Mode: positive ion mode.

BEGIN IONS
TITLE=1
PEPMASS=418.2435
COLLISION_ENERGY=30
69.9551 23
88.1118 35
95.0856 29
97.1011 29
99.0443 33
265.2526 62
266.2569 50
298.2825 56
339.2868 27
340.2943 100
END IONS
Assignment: Low-mass fragments fit 99.0443 C5H7O2+, 97.1011 C7H13+, 95.0856 C7H11+, 88.1118 C5H14N+. The spectrum may be mixed. RT 3.5 min.

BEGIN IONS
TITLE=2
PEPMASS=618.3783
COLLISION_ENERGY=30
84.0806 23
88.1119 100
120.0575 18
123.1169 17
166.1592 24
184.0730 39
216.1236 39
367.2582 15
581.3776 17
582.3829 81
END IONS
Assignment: Low-mass fragments fit 123.1169 C9H15+, 88.1119 C5H14N+, 84.0806 C5H10N+. The spectrum may be mixed. RT 3.5 min.

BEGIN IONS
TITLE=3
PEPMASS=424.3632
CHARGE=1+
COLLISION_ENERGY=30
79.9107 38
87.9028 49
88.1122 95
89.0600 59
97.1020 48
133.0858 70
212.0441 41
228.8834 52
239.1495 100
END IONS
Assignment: Best ion formula, uncertain: C22H50NO6+. The spectrum may be mixed. RT 3.5 min.

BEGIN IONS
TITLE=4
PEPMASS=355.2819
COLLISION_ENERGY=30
65.8900 13
95.0849 15 C7H11+
109.1011 23 C8H13+
124.0281 16
355.2802 100 C19H40NaO4+ precursor
END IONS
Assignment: [M+Na]+ of C19H40O4; a weak lead is 2-[2-(2-tridecoxyethoxy)ethoxy]ethanol, CCCCCCCCCCCCCOCCOCCOCCO or something close to it. Likely class: Organooxygen compounds. This ion alone may not settle the call. Confidence 0.53. The spectrum may be mixed. RT 3.5 min.

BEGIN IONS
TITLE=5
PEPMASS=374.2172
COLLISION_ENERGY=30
74.0962 52 C4H12N+
88.1119 100 C5H14N+
123.1163 55 C9H15+
169.0857 52 C9H13O3+
357.7215 44
END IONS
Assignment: Best ion formula, uncertain: C18H32NO7+. Confidence 0.72. The spectrum may be mixed. RT 3.5 min.

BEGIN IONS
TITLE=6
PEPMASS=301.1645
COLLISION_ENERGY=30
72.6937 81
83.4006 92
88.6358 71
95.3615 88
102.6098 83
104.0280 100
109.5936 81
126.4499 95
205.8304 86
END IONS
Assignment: Best ion formula, uncertain: C15H25O6+. This ion alone may not settle the call. Much of the strong signal is not assigned to this ion. RT 3.5 min.

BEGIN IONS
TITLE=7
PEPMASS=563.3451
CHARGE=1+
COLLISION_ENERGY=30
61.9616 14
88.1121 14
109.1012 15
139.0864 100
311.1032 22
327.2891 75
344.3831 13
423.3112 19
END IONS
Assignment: Low-mass fragments fit 139.0864 C7H11N2O+, 109.1012 C8H13+, 88.1121 C5H14N+. RT 3.5 min.

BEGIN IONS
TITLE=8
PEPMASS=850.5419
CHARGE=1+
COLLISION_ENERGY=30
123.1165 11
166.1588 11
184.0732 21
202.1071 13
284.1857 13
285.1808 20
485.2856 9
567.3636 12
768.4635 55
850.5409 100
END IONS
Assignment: Low-mass fragments fit 166.1588 C11H20N+, 123.1165 C9H15+. RT 3.5 min.

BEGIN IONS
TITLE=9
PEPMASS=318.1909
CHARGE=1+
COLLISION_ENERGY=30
81.0973 26
85.0287 29 C4H5O2+
97.0649 86 C6H9O+
99.0439 100 C5H7O2+
101.0596 41 C5H9O2+
113.0600 68 C6H9O2+
115.0754 55 C6H11O2+
157.0864 29 C8H13O3+
169.0860 27 C9H13O3+
301.0177 28
END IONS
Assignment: Best ion formula, uncertain: C15H28NO6+. Confidence 0.87. RT 3.5 min.

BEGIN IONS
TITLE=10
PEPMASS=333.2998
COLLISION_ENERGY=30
57.0699 85 C4H9+
59.0493 31 C3H7O+
71.0854 100 C5H11+
83.0861 21 C6H11+
85.1013 66 C6H13+
89.0596 49
97.0648 42 C6H9O+
106.1247 22
113.0599 29 C6H9O2+
115.1334 22
END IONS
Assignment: [M+H]+ of C19H40O4; a weak lead is 2-[2-(2-tridecoxyethoxy)ethoxy]ethanol, CCCCCCCCCCCCCOCCOCCOCCO or something close to it. Likely class: Organooxygen compounds. Confidence 0.59. RT 3.5 min.
Candidates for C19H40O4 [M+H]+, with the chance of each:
0.59 2-[2-(2-tridecoxyethoxy)ethoxy]ethanol, CCCCCCCCCCCCCOCCOCCOCCO
0.41 something else

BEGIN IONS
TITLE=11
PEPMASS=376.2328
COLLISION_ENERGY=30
88.1121 100 C5H14N+
97.0645 46 C6H9O+
99.0441 48 C5H7O2+
109.0639 38 C7H9O+
120.0576 51 C8H8O+•
123.1178 39
169.8287 33
179.1975 26
184.0755 30 C12H10NO+
189.8743 30
END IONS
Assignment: Best ion formula, uncertain: C18H34NO7+. A better scan would help confirm this. Confidence 0.75. RT 3.5 min.

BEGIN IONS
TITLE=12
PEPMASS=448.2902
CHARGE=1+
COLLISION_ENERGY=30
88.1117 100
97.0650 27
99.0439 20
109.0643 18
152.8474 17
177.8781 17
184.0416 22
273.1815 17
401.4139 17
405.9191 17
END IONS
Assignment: Candidate ion formulas, none certain: C22H42NO8+ (45% of fragment height). Under C22H42NO8+: peaks explained: 109.0643 C7H9O+, 99.0439 C5H7O2+, 97.0650 C6H9O+. The spectrum may be mixed. RT 3.5 min.

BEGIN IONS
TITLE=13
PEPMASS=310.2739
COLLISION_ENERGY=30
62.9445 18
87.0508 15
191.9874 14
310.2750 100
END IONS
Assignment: Composition C19H36NO2+; not identified further. A better scan would help confirm this. RT 3.5 min.

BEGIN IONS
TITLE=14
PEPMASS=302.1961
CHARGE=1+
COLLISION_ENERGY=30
53.3668 67
57.3589 59
97.0641 100 C6H9O+
99.0441 92 C5H7O2+
END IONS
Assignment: Composition C15H28NO5+; not identified further. Confidence 0.97. RT 3.5 min.

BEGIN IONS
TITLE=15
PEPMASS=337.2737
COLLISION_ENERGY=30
57.9446 49
69.0700 82 C5H9+
83.9553 47
97.1009 54 C7H13+
109.1011 100 C8H13+
111.1165 57 C8H15+
123.1165 59 C9H15+
137.1321 83 C10H17+
139.1118 65 C9H15O+
303.6692 50
END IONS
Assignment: Best ion formula, uncertain: C21H37O3+. May be an in-source fragment. Confidence 0.70. RT 3.5 min.

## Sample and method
Organism: Caenorhabditis elegans
Mass spectrometer: Thermo Orbitrap ID-X Tribrid
Method: positive mode lipidomics, C18
Medium: NGM plates with OP50, 51 mM NaCl
Material: whole worms (day 1 adults)
Time: day 1 adult
Genotype: osm-8(dr170) mutant
Sample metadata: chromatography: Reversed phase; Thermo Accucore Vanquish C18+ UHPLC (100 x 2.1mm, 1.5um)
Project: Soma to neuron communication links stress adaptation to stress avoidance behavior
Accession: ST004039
